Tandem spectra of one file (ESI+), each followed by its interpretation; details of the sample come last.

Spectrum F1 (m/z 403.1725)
dominant, over 20%: 403.1725 [C20H28NaO7+ (precursor)]
intermediate, 5 to 20%: 385.2053,385.1626 [C20H26NaO6+],369.1675,357.1712,339.1592,271.1886,267.1371,183.1176 [C14H15+],175.1118 [C12H15O+],167.1074 [C10H15O2+],149.0961 [C10H13O+],131.0857 [C10H11+],123.0802 [C8H11O+],121.1013 [C9H13+],119.0859 [C9H11+],83.0493 [C5H7O+],81.0702 [C6H9+]
-> Tentative composition C20H28NaO7+. (p = 0.57). Retention 7.2 min.

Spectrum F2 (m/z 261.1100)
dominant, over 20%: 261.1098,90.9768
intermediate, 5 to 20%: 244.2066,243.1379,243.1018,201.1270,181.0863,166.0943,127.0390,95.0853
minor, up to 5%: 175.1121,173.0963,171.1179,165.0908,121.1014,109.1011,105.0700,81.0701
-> Tentative composition C13H18NaO4+. A better scan would help confirm this. Retention 7.0 min.

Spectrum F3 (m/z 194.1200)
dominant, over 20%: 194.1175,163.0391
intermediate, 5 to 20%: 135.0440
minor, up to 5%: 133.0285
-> Tentative composition C11H16NO2+. Some main peaks are unassigned, so the spectrum may be mixed. Retention 6.9 min.

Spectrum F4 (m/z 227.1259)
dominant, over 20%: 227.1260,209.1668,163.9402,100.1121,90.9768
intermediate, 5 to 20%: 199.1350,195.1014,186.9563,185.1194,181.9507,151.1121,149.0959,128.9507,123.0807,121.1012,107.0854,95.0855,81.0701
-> Small ions: 121.1012 C9H13+, 107.0854 C8H11+, 95.0855 C7H11+. Retention 7.1 min.

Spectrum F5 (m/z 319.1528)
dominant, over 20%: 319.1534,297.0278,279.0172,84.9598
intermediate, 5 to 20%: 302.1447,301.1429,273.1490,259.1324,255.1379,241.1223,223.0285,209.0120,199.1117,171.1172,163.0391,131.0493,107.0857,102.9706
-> Likely formula C18H22O5 ([M+H]+, ion C18H23O5+). Some main peaks are unassigned, so the spectrum may be mixed. Retention 7.0 min.

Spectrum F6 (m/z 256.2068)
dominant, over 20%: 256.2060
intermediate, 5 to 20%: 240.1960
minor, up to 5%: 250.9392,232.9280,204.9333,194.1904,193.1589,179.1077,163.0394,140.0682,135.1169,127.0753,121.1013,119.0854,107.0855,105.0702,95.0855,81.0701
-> Small ions: 135.1169 C10H15+, 121.1013 C9H13+, 119.0854 C9H11+, 107.0855 C8H11+, 105.0702 C8H9+, 95.0855 C7H11+, 81.0701 C6H9+. Retention 6.9 min.

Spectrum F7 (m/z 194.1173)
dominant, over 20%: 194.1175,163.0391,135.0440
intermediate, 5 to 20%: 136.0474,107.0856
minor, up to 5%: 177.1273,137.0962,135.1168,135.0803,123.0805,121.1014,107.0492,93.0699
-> Composition C11H16NO2+; not identified further. Retention 7.0 min.

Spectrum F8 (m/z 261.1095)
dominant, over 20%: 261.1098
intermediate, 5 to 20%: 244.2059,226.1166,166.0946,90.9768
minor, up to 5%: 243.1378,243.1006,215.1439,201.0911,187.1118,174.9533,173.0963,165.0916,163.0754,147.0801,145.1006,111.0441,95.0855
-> Tentative composition C13H18NaO4+. A better scan would help confirm this. Retention 7.1 min.

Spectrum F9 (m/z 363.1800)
dominant, over 20%: 363.1788 [C20H27O6+ (precursor)],347.1486 [C19H23O6+],345.1698 [C20H25O5+],317.1742 [C19H25O4+],299.1625 [C19H23O3+],179.1073 [C11H15O2+],168.0659
intermediate, 5 to 20%: 346.1697,327.1583 [C20H23O4+],301.1426 [C18H21O4+],285.1476 [C18H21O3+],257.1541 [C17H21O2+],225.1277 [C16H17O+],167.1063 [C10H15O2+],161.0966 [C11H13O+],149.0238 [C8H5O3+],133.1014 [C10H13+],107.0857 [C8H11+]
-> Likely formula C20H26O6 ([M+H]+, ion C20H27O6+). (p = 0.83). Retention 7.1 min.

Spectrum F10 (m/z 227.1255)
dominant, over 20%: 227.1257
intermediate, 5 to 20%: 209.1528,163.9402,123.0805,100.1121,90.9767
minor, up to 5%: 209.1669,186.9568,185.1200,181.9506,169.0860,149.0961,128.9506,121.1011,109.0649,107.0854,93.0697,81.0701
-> Likely inorganic or metal-containing ion. A better scan would help confirm this. (p = 0.76). Retention 7.2 min.

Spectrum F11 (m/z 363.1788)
dominant, over 20%: 363.1787 [C20H27O6+ (precursor)],347.1854,345.1694 [C20H25O5+],329.1750,299.1609
intermediate, 5 to 20%: 347.1476 [C19H23O6+],329.1371 [C19H21O5+],327.1590 [C20H23O4+],323.0812,301.1783 [C19H25O3+],257.1536 [C17H21O2+],239.1430 [C17H19O+],197.0120,185.1321 [C14H17+],161.0961 [C11H13O+],149.0235 [C8H5O3+],119.0854 [C9H11+],90.9767
-> Likely formula C20H26O6 ([M+H]+, ion C20H27O6+). (p = 0.84). Retention 7.2 min.

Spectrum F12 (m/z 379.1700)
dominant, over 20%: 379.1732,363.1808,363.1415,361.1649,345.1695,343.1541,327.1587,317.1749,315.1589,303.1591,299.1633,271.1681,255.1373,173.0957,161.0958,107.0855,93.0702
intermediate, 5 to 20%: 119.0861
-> Reads as calcium adduct ion (CaC15H33NO5S+). (p = 0.52). Retention 7.0 min.

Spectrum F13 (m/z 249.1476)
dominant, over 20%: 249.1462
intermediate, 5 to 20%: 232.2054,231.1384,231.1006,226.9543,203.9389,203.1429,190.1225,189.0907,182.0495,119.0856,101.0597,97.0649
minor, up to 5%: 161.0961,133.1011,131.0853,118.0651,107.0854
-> Mass differences fit H2O to 231.1384, CH2O2 to 203.1429. Small ions: 133.1011 C10H13+, 131.0853 C10H11+, 119.0856 C9H11+, 107.0854 C8H11+. Retention 7.1 min.

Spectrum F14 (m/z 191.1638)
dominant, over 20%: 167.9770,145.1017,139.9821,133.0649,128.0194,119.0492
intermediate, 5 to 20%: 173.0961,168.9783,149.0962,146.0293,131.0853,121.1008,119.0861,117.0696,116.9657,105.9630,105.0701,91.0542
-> Unknown. Retention 7.0 min.

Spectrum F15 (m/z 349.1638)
dominant, over 20%: 349.1629 [C19H25O6+ (precursor)],333.1675,331.1538 [C19H23O5+],287.1635 [C18H23O3+]
intermediate, 5 to 20%: 331.1913,303.1587 [C18H23O4+],285.1486 [C18H21O3+],271.1334 [C17H19O3+],243.1375 [C16H19O2+],229.1221 [C15H17O2+],225.1278 [C16H17O+],222.1465,201.1271 [C14H17O+],157.1011 [C12H13+],143.0857 [C11H11+],123.0806 [C8H11O+],121.1012 [C9H13+],119.0855 [C9H11+]
-> Likely formula C19H24O6 ([M+H]+, ion C19H25O6+). (p = 0.83). Retention 7.1 min.
Possible structures for C19H24O6 [M+H]+ (probability): CC(C)C1OC(=O)C=C2C3(C)CCC(O)C4(C)C(=O)OC(C34)C3OC213 (0.15); Abyssomicin I, CC1CCC(=O)C2=C3OC4(C)C(C)CC3(OC2=O)C(C=CC1O)C4O (0.13); CC(CO)C1OC(=O)C=C2C3(C)CCCC4(C)C(=O)OC(C43)C3OC213 (0.09); 2,3-dihydro,2-hydroxypodolide, CC(C)C1OC(=O)C=C2C3(C)CC(O)CC4(C)C(=O)OC(C43)C3OC213 (0.03); something else (0.60)

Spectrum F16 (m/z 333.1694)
dominant, over 20%: 333.1679 [C19H25O5+ (precursor)],315.1581 [C19H23O4+],287.1649 [C18H23O3+],205.0843
intermediate, 5 to 20%: 273.1483 [C17H21O3+],269.1537 [C18H21O2+],255.1383 [C17H19O2+],241.1230 [C16H17O2+],227.1440 [C16H19O+],199.1116 [C14H15O+],187.0754 [C12H11O2+],173.0594 [C11H9O2+],157.1017 [C12H13+],133.1012 [C10H13+],131.0490 [C9H7O+],119.0853 [C9H11+],107.0854 [C8H11+],85.0649 [C5H9O+]
-> Composition C19H25O5+; not identified further. (p = 0.99). Retention 6.9 min.

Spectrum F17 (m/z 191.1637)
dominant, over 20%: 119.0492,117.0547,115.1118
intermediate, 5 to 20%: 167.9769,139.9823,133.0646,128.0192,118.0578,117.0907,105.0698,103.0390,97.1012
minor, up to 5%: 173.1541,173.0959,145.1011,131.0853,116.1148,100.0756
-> Tentative composition C10H23O3+. Some main peaks are unassigned, so the spectrum may be mixed. Retention 6.8 min.

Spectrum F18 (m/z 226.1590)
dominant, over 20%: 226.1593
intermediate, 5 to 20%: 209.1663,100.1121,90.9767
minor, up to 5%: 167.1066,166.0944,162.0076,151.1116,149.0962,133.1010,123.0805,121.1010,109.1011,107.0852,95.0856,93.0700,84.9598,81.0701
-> Small ions: 133.1010 C10H13+, 121.1010 C9H13+, 107.0852 C8H11+, 95.0856 C7H11+, 93.0700 C7H9+, 81.0701 C6H9+. Retention 6.9 min.

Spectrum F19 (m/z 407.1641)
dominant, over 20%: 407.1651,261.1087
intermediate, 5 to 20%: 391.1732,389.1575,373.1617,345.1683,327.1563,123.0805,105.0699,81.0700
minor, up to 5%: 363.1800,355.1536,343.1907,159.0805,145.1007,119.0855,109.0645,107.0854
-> Small ions: 145.1007 C11H13+, 119.0855 C9H11+, 107.0854 C8H11+, 105.0699 C8H9+, 81.0700 C6H9+. Retention 7.0 min.

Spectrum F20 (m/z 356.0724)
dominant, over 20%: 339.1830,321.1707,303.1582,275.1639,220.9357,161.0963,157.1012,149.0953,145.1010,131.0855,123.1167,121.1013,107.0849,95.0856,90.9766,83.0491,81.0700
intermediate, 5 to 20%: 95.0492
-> Small ions: 145.1010 C11H13+, 131.0855 C10H11+, 123.1167 C9H15+, 121.1013 C9H13+, 107.0849 C8H11+, 95.0856 C7H11+, 81.0700 C6H9+. Retention 6.9 min.

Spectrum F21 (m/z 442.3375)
dominant, over 20%: 175.1331 [C9H19O3+],117.0911 [C6H13O2+]
intermediate, 5 to 20%: 425.3109 [C21H45O8+],251.1842 [C12H27O5+],233.1749 [C12H25O4+],176.1363,123.0806 [C8H11O+],118.0942,115.0754 [C6H11O2+],99.0803 [C6H11O+]
minor, up to 5%: 426.3116,295.1684,133.1011,97.0650,95.0492
-> Likely PPG (7), CC(O)COC(C)COC(C)COC(C)COC(C)COC(C)COC(C)CO (C21H44O8, [M+NH4]+). Likely class: Organooxygen compounds. (p = 0.73). Retention 6.9 min.
Possible structures for C21H44O8 [M+NH4]+ (probability): PPG (7), CC(O)COC(C)COC(C)COC(C)COC(C)COC(C)COC(C)CO (0.73); CC(O)COCC(C)OCC(C)OCC(C)OCC(C)OCC(C)OCC(C)O (0.04); something else (0.23)

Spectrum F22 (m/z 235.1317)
dominant, over 20%: 235.1318 [C14H19O3+ (precursor)],217.1226 [C14H17O2+],195.1149,189.1271 [C13H17O+],177.0553 [C10H9O3+],175.0752 [C11H11O2+]
intermediate, 5 to 20%: 218.1913,218.0278,179.1068 [C11H15O2+],175.1123 [C12H15O+],161.0965 [C11H13O+],151.0757 [C9H11O2+],147.1173 [C11H15+],147.0807 [C10H11O+],133.1014 [C10H13+],123.0804 [C8H11O+],119.0859 [C9H11+],105.0702 [C8H9+]
-> Tentative composition C14H19O3+. A better scan would help confirm this. (p = 0.88). Retention 7.0 min.

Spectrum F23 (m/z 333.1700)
dominant, over 20%: 333.1678 [C19H25O5+ (precursor)],315.1585 [C19H23O4+],287.1631 [C18H23O3+],270.1842,269.1528 [C18H21O2+],171.1167 [C13H15+]
intermediate, 5 to 20%: 315.1248,302.2113,255.1372 [C17H19O2+],227.1432 [C16H19O+],205.0857 [C12H13O3+],199.1476 [C15H19+],185.1326 [C14H17+],159.1164 [C12H15+],145.1011 [C11H13+],109.0647 [C7H9O+],107.0856 [C8H11+],81.0700 [C6H9+]
-> Composition C19H25O5+; not identified further. (p = 0.99). Retention 7.1 min.

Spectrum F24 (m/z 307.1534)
dominant, over 20%: 307.1520 [C17H23O5+ (precursor)],289.1795,261.1479 [C16H21O3+]
intermediate, 5 to 20%: 289.1433 [C17H21O4+],265.1888,262.1482,243.1371 [C16H19O2+],215.1422 [C15H19O+],203.1065 [C13H15O2+],201.1278 [C14H17O+],173.1327 [C13H17+],159.1174 [C12H15+],151.0754 [C9H11O2+],145.1012 [C11H13+],121.1011 [C9H13+],119.0855 [C9H11+],109.1012 [C8H13+],101.0596 [C5H9O2+]
-> Likely formula C17H22O5 ([M+H]+, ion C17H23O5+). (p = 0.74). Retention 6.9 min.

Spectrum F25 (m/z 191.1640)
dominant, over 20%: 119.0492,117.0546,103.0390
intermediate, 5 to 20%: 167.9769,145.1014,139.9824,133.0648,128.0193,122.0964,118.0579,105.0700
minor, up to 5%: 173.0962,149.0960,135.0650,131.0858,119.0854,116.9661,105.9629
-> Tentative composition C10H23O3+. A better scan would help confirm this. Some main peaks are unassigned, so the spectrum may be mixed. Retention 6.9 min.

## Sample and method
Source given for the study: environmental samples
MS platform: Q Exactive
Preparation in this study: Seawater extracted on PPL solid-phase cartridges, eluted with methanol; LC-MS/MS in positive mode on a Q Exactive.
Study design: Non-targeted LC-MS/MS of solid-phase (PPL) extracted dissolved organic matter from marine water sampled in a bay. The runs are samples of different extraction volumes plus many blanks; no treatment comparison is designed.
Run details: extract: PPL solid-phase extraction; material: seawater dissolved organic matter; method: positive mode
Project: Marine DOM Hawaii K-Bay Survey
